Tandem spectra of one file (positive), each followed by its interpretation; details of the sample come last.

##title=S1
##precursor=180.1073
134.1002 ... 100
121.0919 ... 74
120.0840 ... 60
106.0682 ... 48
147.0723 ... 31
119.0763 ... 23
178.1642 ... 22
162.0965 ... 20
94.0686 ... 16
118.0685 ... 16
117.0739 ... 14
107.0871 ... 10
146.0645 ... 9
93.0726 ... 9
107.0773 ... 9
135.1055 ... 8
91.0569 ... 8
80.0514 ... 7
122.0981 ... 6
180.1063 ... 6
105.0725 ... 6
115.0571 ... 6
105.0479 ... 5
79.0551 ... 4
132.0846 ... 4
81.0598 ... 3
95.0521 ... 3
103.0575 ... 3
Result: Losses from the precursor: H2O to 162.0965. It comes off at 219 s.

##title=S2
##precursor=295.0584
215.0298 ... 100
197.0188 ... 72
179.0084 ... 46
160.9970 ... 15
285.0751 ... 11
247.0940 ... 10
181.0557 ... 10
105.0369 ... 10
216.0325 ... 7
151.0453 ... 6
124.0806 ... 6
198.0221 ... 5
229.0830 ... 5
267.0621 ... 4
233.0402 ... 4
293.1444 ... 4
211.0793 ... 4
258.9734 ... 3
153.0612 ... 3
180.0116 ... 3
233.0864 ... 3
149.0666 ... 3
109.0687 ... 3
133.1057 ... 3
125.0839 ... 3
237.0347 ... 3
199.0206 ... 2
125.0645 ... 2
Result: Ranked ion formulas (unconfirmed): C9H15N2O7S+, score 0.18. It comes off at 225 s.

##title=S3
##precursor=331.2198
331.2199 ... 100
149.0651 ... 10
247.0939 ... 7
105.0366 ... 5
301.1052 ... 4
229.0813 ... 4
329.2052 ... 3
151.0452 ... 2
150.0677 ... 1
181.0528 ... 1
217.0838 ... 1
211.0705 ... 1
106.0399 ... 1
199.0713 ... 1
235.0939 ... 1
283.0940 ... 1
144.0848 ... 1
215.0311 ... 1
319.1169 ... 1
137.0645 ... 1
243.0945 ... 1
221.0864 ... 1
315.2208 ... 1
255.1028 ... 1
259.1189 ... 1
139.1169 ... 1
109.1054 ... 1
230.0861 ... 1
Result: Not annotated. It comes off at 227 s.

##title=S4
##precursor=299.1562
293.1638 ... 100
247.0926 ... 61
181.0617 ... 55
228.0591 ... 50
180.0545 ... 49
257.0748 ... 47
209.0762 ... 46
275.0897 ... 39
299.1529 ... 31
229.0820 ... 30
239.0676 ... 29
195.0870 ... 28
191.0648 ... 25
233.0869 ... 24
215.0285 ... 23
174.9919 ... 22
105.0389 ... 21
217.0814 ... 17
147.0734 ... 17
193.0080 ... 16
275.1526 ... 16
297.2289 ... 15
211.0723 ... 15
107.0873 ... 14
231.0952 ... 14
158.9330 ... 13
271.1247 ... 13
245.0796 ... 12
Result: Losses from the precursor: C2H4 to 271.1247, C5H8 to 231.0952. Fragments with one fitting formula: 107.0873 C8H11+. It comes off at 229 s.

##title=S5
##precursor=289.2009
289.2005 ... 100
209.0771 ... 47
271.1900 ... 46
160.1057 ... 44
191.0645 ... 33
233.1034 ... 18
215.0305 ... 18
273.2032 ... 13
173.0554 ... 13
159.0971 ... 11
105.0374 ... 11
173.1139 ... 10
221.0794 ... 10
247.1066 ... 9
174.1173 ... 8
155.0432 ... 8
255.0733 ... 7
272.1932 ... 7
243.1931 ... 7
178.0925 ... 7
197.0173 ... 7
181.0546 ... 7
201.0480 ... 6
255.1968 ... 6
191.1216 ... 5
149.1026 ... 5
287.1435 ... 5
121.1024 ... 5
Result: Losses from the precursor: H2O to 271.1900, CH2O2 to 243.1931. Fragments with one fitting formula: 121.1024 C9H13+. It comes off at 231 s.

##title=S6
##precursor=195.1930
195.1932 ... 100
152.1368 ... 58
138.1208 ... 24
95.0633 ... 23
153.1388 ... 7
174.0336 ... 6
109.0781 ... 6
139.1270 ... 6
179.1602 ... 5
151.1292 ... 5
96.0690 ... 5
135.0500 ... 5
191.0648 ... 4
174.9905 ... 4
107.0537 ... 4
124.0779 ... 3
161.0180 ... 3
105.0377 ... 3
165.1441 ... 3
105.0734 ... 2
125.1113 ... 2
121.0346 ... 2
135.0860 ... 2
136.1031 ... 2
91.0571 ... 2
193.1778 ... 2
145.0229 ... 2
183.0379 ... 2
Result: Unassigned. It comes off at 234 s.

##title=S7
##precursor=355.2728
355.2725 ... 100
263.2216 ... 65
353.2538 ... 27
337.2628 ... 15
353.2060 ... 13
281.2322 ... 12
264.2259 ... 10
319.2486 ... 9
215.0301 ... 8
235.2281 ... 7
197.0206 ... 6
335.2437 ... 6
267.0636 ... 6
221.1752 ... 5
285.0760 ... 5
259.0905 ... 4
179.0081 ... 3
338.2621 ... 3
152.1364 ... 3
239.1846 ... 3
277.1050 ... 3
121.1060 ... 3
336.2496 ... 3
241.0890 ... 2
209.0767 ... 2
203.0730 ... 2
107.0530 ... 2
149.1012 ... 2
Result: Losses from the precursor: H2O to 337.2628. Ranked ion formulas (unconfirmed): C18H35N4O3+, score 0.48. It comes off at 238 s.

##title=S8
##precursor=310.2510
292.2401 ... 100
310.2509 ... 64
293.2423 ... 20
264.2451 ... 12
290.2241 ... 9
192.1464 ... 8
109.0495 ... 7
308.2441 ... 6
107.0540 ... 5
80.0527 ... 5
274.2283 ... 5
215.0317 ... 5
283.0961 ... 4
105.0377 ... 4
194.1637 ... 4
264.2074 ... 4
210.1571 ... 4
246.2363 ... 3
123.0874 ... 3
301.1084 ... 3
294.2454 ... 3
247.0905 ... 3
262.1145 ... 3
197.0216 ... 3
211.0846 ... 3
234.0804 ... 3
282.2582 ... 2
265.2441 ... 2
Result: Losses from the precursor: H2O to 292.2401, CH2O2 to 264.2451. Ranked ion formulas (unconfirmed): C17H32N3O2+, score 0.25. It comes off at 248 s.

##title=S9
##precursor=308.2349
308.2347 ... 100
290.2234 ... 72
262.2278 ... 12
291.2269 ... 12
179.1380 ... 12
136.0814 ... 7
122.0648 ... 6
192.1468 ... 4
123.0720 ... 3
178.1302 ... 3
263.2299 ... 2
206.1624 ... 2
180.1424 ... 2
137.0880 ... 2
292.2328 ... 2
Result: Losses from the precursor: H2O to 290.2234, CH2O2 to 262.2278. Ranked ion formulas (unconfirmed): C17H30N3O2+, score 0.36. It comes off at 253 s.

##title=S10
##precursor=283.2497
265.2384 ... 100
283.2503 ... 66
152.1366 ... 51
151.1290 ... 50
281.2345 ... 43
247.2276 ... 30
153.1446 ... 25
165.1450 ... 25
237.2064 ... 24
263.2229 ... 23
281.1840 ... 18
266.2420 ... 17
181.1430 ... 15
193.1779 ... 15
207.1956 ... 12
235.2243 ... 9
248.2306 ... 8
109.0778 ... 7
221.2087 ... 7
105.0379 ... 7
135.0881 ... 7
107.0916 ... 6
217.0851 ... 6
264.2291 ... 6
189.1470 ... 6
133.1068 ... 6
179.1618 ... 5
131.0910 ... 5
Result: Losses from the precursor: H2O to 265.2384, 2 H2O to 247.2276, C2H6O to 237.2064. Fragments with one fitting formula: 109.0778 C6H9N2+. It comes off at 256 s.

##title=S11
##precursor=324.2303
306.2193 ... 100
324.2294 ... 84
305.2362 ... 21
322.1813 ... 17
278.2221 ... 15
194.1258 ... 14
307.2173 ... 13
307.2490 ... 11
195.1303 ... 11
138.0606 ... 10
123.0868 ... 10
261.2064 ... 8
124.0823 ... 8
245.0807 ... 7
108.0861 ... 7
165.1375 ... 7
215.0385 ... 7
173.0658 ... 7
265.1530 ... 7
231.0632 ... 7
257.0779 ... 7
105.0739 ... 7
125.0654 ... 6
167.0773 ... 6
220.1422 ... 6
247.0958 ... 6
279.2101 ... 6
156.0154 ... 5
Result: Losses from the precursor: H2O to 306.2193, CH2O2 to 278.2221. Ranked ion formulas (unconfirmed): C17H30N3O3+, score 0.31. It comes off at 257 s.

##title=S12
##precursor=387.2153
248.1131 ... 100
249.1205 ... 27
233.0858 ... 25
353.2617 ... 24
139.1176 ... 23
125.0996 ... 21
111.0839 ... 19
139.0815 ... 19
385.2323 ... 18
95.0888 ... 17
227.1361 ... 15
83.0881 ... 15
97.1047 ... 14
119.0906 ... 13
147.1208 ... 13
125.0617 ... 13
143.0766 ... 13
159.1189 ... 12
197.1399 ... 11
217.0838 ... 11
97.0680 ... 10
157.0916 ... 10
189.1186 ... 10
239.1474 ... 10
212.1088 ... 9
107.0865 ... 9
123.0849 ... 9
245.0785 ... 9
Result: Best ion formula, uncertain: C16H36O8P+. This spectrum alone may not be enough to confirm it. Much of the strong signal is not assigned to this ion. It comes off at 262 s.

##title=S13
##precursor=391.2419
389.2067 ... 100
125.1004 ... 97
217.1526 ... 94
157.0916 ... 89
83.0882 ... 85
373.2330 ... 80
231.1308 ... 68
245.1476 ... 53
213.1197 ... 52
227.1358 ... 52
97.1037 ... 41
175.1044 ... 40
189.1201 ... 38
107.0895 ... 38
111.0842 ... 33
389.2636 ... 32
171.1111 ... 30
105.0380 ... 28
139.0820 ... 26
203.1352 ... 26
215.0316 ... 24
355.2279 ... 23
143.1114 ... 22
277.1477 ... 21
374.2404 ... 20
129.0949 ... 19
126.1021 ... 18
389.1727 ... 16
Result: Losses from the precursor: H2O to 373.2330. It comes off at 265 s.

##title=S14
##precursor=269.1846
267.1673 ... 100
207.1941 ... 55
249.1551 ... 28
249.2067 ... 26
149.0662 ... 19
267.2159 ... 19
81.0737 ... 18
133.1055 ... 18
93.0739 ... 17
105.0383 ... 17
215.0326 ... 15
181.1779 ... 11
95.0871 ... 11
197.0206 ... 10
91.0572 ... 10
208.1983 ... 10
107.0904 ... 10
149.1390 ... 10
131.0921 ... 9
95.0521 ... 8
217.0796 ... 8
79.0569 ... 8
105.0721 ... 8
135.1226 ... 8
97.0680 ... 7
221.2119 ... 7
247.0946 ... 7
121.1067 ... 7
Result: Fragments with one fitting formula: 149.1390 C5H17N4O+, 95.0871 C7H11+. It comes off at 268 s.

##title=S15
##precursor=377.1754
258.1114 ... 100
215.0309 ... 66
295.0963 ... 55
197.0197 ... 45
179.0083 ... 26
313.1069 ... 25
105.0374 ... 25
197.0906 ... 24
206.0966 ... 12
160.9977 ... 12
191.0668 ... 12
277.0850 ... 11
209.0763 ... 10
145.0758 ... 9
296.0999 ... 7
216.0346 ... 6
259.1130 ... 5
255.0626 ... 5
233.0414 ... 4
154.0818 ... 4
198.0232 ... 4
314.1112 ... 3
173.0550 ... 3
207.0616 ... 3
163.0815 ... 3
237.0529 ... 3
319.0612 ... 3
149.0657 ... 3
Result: Ranked ion formulas (unconfirmed): C16H29N2O6S+, score 0.15. It comes off at 277 s.

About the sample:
Organism or sample type: Homo sapiens
Acquired on: impact
Material: feces
Clinical group: healthy
Extract: methanol-water (1:1)
Method: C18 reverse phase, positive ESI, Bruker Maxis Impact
Title: SEED Grants - - Fecal
MassIVE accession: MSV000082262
